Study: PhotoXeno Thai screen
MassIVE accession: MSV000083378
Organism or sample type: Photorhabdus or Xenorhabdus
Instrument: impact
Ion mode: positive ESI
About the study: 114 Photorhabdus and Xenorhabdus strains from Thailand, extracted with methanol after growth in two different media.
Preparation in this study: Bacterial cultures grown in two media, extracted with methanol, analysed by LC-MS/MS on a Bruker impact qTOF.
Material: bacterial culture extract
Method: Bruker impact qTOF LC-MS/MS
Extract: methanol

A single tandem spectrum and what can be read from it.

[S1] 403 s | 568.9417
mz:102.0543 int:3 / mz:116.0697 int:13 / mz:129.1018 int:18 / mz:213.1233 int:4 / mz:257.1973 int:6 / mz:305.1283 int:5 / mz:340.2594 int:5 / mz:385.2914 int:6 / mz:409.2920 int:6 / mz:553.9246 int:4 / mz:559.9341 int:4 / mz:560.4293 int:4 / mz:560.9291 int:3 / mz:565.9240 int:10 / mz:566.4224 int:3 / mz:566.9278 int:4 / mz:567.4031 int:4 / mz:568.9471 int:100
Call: By mass alone: 116.0697 C5H10NO2+, 102.0543 C4H8NO2+.
